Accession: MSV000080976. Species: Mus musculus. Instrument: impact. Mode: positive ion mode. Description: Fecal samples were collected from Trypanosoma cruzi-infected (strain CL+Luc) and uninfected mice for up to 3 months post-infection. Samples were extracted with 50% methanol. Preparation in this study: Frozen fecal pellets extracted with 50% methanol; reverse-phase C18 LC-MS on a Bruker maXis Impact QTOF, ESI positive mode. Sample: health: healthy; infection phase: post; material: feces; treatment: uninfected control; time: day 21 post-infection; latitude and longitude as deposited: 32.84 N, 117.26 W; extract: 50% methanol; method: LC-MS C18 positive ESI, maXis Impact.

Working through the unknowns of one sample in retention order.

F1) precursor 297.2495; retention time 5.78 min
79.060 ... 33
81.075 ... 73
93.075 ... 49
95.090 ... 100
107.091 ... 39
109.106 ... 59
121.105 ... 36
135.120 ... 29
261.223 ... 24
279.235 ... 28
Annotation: No formula scored well. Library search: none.

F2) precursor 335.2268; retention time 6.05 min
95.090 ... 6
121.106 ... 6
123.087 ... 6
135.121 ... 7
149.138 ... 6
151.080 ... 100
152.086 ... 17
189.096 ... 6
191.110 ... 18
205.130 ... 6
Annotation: Candidate ion formulas, none certain: C17H35O4S+, score 0.54. If right, neutral C17H34O4S, [M+H]+. Assuming C17H35O4S+: fragment formulas: 191.110 C9H19O2S+, 189.096 C9H17O2S+, 151.080 C6H15O2S+. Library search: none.

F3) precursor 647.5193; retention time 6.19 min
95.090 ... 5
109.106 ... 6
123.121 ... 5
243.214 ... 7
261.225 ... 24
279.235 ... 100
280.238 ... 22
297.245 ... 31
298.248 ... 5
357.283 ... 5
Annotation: Ion formula probably C36H71O9+.
Fragment ions: m/z 243.214 C18H27+; m/z 261.225 C18H29O+; m/z 279.235 C18H31O2+; m/z 297.245 C18H33O3+

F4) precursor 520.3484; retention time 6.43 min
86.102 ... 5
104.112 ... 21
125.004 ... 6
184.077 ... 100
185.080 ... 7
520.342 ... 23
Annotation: Likely formula C26H50NO7P ([M+H]+, ion C26H51NO7P+). Likely class: Glycerophospholipids.
Fragment ions: m/z 184.077 C12H10NO+; m/z 520.342 C26H51NO7P+ precursor

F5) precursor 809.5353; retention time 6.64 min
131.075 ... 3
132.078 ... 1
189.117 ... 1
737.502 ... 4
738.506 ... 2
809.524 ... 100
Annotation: Ion formula probably C39H78NaO15+. Another ion of the same compound would help confirm this.

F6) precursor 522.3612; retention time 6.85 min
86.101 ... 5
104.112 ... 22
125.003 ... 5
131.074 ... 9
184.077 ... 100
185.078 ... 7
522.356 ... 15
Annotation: Ion formula probably C26H53NO7P+. Likely class: Glycerophospholipids. A better scan would help confirm this.
Fragment ions: m/z 184.077 C12H10NO+; m/z 522.356 C26H53NO7P+ precursor

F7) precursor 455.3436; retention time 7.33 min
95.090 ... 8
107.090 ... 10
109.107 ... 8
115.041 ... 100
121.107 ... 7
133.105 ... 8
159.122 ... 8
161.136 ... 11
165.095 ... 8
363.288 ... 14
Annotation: No formula scored well. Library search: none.

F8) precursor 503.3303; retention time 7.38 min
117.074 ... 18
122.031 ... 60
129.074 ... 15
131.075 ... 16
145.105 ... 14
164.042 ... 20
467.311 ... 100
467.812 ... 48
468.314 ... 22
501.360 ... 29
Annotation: Mass differences fit 2 H2O to 467.311. No formula scored well. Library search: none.

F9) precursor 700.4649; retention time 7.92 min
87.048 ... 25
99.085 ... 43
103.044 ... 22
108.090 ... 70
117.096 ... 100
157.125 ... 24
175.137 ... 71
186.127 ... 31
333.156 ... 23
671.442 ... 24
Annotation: No formula scored well. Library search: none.

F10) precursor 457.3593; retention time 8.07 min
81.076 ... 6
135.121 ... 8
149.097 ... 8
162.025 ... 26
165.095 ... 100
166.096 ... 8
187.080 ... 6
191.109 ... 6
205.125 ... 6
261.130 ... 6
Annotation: Ion formula probably C26H49O6+. A better scan would help confirm this.

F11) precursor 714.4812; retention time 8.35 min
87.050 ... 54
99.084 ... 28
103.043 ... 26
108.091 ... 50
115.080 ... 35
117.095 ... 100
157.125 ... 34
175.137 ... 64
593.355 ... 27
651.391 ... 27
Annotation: Low-mass fragments fit 157.125 C9H17O2+. No formula scored well. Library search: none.

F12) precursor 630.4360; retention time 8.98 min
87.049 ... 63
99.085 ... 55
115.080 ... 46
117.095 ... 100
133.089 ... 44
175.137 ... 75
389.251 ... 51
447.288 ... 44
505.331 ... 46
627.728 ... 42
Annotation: Reads as siloxane background ion. A better scan would help confirm this.

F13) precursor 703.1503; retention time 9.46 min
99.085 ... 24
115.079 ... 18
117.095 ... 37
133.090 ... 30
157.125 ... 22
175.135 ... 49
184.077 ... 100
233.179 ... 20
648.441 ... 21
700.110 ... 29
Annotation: Reads as siloxane background ion. A better scan would help confirm this.

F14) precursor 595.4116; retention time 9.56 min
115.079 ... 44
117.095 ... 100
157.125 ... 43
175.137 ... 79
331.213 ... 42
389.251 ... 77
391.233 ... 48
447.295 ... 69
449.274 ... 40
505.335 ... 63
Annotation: Ion formula probably C32H58NaO8+. What was isolated is the M+2 isotope of that ion.

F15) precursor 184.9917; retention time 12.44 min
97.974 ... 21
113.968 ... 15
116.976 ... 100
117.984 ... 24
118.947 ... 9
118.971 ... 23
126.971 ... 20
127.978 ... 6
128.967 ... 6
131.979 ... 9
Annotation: Reads as inorganic or metal-containing ion.
